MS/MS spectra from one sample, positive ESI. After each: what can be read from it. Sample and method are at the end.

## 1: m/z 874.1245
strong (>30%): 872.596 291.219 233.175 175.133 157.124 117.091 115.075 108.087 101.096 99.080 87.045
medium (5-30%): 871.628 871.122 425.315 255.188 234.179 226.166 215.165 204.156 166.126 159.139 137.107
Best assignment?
[M+Na]+ of C25H40N7O18P3S; a weak lead is Acetoacetyl-CoA, CC(=O)CC(=O)SCCNC(=O)CCNC(=O)C(O)C(C)(C)COP(=O)(O)OP(=O)(O)OCC1OC(n2cnc3c(N)ncnc32)C(O)C1OP(=O)(O)O or something close to it. A better scan would help confirm this. Elutes at 524 s.
Annotated peaks: 99.080: C6H11O+ | 101.096: C6H13O+ | 115.075: C6H11O2+ | 117.091: C6H13O2+ | 137.107: C8H13N2+ | 175.133: C9H19O3+ | 226.166: C10H20N5O+ | 233.175: C13H21N4+ | 255.188: C14H27N2S+ | 425.315: C25H39N5O+•
Candidates for C25H40N7O18P3S [M+Na]+, with the chance of each: Acetoacetyl-CoA, CC(=O)CC(=O)SCCNC(=O)CCNC(=O)C(O)C(C)(C)COP(=O)(O)OP(=O)(O)OCC1OC(n2cnc3c(N)ncnc32)C(O)C1OP(=O)(O)O 27% | other 73%

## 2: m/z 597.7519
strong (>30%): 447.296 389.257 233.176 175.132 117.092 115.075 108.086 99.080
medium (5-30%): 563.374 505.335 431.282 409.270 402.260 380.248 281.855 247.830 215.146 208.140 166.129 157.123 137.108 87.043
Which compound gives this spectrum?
Fragments with one fitting formula: 117.092 C6H13O2+, 115.075 C6H11O2+, 87.043 C4H7O2+. Elutes at 523 s.

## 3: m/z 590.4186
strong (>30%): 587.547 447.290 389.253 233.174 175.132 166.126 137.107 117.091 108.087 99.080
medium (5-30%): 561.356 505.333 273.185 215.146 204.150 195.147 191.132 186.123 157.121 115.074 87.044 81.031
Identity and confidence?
Fragments with one fitting formula: 137.107 C8H13N2+, 117.091 C6H13O2+, 87.044 C4H7O2+. Elutes at 524 s.

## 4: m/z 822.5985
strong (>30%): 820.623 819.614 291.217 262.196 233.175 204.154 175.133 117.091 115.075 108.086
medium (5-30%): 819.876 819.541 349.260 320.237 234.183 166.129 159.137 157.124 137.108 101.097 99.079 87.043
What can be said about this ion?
Ion formula probably C47H85NO8P+. Elutes at 516 s.
Annotated peaks: 87.043: C4H7O2+ | 99.079: C6H11O+ | 115.075: C6H11O2+ | 117.091: C6H13O2+ | 159.137: C9H19O2+ | 175.133: C9H19O3+ | 233.175: C12H25O4+ | 291.217: C15H31O5+ | 320.237: C23H30N+ | 349.260: C21H35NO3+•

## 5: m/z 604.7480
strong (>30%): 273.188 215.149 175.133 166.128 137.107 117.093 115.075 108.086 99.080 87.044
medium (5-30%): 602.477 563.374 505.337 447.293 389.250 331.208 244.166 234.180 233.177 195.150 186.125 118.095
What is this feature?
Fragments with one fitting formula: 137.107 C8H13N2+, 115.075 C6H11O2+, 99.080 C6H11O+, 87.044 C4H7O2+. Elutes at 523 s.

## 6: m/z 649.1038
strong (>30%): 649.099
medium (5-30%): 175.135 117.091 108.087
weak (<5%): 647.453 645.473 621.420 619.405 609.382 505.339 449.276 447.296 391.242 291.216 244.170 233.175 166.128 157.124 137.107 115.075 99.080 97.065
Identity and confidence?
Fragments with one fitting formula: 137.107 C8H13N2+, 115.075 C6H11O2+, 99.080 C6H11O+, 97.065 C6H9O+. Elutes at 518 s.

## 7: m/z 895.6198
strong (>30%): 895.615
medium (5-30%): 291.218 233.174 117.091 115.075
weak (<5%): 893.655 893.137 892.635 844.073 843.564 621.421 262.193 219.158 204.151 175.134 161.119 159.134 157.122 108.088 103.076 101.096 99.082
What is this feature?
Fragments with one fitting formula: 157.122 C9H17O2+, 117.091 C6H13O2+, 101.096 C6H13O+. Elutes at 521 s.

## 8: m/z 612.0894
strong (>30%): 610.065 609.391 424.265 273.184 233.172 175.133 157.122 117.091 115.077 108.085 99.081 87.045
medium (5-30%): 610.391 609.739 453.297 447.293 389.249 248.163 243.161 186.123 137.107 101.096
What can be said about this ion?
Fragments with one fitting formula: 137.107 C8H13N2+, 117.091 C6H13O2+, 101.096 C6H13O+, 99.081 C6H11O+. Elutes at 522 s.

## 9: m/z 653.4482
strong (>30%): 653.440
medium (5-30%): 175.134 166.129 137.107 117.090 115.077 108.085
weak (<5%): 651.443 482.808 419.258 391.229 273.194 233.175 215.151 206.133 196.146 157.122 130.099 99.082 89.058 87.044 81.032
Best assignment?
Fragments with one fitting formula: 137.107 C8H13N2+, 87.044 C4H7O2+. Elutes at 526 s.

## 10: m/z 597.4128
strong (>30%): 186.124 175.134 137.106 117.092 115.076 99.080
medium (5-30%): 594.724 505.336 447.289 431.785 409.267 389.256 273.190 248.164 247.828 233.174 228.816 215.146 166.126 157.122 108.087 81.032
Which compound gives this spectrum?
Fragments with one fitting formula: 157.122 C9H17O2+, 137.106 C8H13N2+. Elutes at 525 s.

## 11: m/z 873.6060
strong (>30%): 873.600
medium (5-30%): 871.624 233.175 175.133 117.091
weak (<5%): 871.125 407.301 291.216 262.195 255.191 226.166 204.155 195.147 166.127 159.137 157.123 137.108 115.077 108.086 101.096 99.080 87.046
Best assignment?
Fragments with one fitting formula: 157.123 C9H17O2+, 137.108 C8H13N2+, 117.091 C6H13O2+, 101.096 C6H13O+, 99.080 C6H11O+. Elutes at 526 s.

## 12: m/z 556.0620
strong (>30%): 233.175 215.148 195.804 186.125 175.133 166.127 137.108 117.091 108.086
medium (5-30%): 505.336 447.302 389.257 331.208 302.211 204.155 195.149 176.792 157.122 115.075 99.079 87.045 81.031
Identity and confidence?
Fragments with one fitting formula: 157.122 C9H17O2+, 137.108 C8H13N2+, 117.091 C6H13O2+. Elutes at 520 s.

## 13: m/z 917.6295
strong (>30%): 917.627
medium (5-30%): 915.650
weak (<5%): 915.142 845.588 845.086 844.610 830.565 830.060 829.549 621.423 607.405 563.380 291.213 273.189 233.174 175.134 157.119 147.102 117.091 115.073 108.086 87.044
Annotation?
Fragments with one fitting formula: 147.102 C7H15O3+, 117.091 C6H13O2+, 87.044 C4H7O2+. Elutes at 522 s.

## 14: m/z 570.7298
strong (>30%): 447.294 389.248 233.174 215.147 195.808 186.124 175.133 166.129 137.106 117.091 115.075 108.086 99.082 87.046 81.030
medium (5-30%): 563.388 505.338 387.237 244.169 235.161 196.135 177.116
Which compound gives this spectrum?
Fragments with one fitting formula: 117.091 C6H13O2+, 115.075 C6H11O2+. Elutes at 517 s.

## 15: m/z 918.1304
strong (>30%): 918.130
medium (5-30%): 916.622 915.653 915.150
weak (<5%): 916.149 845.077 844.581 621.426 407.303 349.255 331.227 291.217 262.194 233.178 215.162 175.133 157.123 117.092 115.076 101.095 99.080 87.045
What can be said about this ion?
Fragments with one fitting formula: 115.076 C6H11O2+, 99.080 C6H11O+. Elutes at 521 s.

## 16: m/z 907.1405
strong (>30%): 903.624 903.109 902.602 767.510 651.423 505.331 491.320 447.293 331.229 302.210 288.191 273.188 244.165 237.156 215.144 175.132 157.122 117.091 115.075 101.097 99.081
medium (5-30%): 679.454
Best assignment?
Fragments with one fitting formula: 157.122 C9H17O2+, 117.091 C6H13O2+, 115.075 C6H11O2+, 101.097 C6H13O+, 99.081 C6H11O+. Elutes at 520 s.

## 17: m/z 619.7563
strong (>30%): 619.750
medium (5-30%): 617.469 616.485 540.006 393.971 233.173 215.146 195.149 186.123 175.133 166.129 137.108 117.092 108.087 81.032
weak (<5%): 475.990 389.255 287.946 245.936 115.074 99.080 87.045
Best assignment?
Likely inorganic or metal-containing ion. A better scan would help confirm this. Elutes at 520 s.

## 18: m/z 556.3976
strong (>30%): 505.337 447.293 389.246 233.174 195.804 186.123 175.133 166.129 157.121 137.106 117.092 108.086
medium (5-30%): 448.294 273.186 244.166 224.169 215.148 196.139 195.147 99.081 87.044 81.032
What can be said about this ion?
Fragments with one fitting formula: 87.044 C4H7O2+. Elutes at 519 s.

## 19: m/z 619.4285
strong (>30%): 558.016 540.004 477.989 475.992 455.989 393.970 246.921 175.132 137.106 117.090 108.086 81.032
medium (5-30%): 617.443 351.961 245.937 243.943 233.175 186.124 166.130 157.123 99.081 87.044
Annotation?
Fragments with one fitting formula: 137.106 C8H13N2+, 99.081 C6H11O+, 87.044 C4H7O2+. Elutes at 518 s.

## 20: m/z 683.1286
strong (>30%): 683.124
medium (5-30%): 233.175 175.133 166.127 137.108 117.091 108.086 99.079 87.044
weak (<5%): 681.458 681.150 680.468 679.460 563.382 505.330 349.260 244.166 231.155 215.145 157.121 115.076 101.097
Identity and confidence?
Fragments with one fitting formula: 117.091 C6H13O2+, 87.044 C4H7O2+. Elutes at 523 s.

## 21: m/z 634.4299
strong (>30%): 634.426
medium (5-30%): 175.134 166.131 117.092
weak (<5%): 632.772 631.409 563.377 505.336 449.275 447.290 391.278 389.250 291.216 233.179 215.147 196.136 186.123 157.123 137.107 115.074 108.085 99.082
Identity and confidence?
Fragments with one fitting formula: 137.107 C8H13N2+. Elutes at 519 s.

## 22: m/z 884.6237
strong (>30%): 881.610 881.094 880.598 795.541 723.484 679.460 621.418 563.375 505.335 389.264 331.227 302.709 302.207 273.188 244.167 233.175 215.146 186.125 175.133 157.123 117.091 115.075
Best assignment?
Fragments with one fitting formula: 157.123 C9H17O2+, 117.091 C6H13O2+, 115.075 C6H11O2+. Elutes at 524 s.
